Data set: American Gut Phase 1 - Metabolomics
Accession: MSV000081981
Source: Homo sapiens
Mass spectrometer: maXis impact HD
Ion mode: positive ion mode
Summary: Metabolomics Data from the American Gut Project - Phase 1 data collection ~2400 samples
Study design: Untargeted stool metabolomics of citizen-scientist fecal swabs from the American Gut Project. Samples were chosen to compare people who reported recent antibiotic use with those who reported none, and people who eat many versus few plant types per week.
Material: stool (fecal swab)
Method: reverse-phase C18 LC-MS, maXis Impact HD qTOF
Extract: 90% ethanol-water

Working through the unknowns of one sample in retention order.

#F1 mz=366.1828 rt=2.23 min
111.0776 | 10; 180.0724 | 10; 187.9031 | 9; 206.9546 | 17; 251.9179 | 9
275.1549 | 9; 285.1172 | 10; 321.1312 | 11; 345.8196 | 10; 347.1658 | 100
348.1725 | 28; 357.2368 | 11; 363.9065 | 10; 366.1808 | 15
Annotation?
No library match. Formula candidates: C19H29NO4P+, score 0.11. Precursor loses H2O to 348.1725.

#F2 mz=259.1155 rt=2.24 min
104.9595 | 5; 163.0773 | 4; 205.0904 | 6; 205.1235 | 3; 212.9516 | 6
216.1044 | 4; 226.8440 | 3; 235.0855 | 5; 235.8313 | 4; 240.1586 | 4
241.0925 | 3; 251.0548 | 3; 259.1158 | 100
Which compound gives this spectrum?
Tentative composition C15H16NO3+. The selected precursor is its M+1 isotope peak.

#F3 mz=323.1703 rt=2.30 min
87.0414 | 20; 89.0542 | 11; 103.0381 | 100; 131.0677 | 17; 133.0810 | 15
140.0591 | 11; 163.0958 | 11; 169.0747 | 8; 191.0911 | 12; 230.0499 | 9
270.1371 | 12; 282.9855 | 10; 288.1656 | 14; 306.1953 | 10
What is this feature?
Tentative composition C14H27O8+.
Chance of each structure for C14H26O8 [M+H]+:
  1,4,7,10,13,16,19-heptaoxacyclohenicosan-2-one, O=C1COCCOCCOCCOCCOCCOCCO1 (5%)
  CC(=O)OCCOCCOCCOCCOCCOC(C)=O (4%)
  CCOCCOCC(=O)OCCOC(=O)COCCOCC (4%)
  something else (87%)

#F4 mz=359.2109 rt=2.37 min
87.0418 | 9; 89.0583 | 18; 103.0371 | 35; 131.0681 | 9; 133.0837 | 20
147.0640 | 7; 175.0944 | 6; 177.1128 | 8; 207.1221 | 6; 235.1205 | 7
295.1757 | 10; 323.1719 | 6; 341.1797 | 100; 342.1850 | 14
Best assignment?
Likely magnesium adduct ion: MgC17H35O4S+.

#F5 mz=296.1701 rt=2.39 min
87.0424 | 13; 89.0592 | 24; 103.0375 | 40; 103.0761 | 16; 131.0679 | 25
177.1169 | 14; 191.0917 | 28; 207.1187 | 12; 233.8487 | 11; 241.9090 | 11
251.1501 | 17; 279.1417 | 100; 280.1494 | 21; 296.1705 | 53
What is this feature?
Tentatively 1,4,7,10,13,16-hexaoxacyclooctadecan-2-one, O=C1COCCOCCOCCOCCOCCO1 (C12H22O7, [M+NH4]+). This scan alone may not settle the call.
Chance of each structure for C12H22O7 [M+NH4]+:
  1,4,7,10,13,16-hexaoxacyclooctadecan-2-one, O=C1COCCOCCOCCOCCOCCO1 (58%)
  something else (42%)

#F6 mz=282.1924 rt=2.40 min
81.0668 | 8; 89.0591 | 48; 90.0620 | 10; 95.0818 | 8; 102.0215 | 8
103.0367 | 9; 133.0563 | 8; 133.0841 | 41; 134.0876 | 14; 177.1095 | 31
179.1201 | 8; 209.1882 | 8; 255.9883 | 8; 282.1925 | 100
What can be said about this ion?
The ion is C12H28NO6+. This scan alone may not settle the call.

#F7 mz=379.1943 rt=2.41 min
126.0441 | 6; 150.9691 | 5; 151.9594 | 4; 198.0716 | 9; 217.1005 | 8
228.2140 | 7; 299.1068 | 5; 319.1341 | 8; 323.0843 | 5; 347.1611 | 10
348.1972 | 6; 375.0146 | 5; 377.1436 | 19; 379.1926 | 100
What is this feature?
Tentative composition C15H32NaO9+. Another ion of the same compound would help confirm this.

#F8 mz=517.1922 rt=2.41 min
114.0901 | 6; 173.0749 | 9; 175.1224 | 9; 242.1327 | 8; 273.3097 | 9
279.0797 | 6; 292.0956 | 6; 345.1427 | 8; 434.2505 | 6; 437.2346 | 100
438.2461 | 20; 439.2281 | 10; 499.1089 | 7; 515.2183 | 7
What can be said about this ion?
Tentative composition C18H38NaO13S+. Another ion of the same compound would help confirm this.

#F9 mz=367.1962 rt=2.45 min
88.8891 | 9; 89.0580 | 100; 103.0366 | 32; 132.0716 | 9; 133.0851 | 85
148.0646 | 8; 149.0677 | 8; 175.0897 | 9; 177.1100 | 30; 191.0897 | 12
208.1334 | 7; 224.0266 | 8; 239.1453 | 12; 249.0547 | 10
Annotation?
Tentative composition C16H31O9+. Much of the strong signal is not assigned to this ion.

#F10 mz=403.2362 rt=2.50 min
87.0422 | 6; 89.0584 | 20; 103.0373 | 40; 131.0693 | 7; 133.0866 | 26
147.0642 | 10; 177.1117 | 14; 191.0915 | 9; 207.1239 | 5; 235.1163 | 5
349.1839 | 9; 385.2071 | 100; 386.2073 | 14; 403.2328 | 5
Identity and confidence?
Likely magnesium adduct ion: MgC14H36N4O6Na+.

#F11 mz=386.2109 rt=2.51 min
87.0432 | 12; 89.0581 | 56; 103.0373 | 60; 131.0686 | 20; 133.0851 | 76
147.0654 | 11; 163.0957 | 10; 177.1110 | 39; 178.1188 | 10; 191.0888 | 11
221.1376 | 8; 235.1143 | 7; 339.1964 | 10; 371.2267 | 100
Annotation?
Likely magnesium adduct ion: MgC13H34N2O9+.

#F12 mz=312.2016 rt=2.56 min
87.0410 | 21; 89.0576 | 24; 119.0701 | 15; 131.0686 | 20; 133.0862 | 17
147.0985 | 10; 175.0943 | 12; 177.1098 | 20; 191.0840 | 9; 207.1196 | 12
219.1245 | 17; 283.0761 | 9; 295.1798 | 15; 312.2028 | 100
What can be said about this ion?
Tentative composition C13H30NO7+.

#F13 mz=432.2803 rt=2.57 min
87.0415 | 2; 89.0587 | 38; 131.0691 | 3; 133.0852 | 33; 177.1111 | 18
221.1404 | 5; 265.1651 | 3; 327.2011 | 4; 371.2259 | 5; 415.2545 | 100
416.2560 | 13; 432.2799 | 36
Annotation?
[M+NH4]+ of C18H38O10, probably Nonaethylene glycol, OCCOCCOCCOCCOCCOCCOCCOCCOCCO. Likely class: Organooxygen compounds.
Chance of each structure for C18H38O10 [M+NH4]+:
  Nonaethylene glycol, OCCOCCOCCOCCOCCOCCOCCOCCOCCO (87%)
  something else (13%)

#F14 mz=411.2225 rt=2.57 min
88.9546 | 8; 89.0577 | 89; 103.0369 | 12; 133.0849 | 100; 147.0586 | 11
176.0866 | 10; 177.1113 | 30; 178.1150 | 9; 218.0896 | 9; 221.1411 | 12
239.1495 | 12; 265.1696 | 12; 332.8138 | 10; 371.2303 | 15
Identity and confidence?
Likely formula C18H34O10 ([M+H]+, ion C18H35O10+).

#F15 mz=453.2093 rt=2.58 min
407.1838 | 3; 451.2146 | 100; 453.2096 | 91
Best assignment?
The ion is C18H38KO10+. Another ion of the same compound would help confirm this.
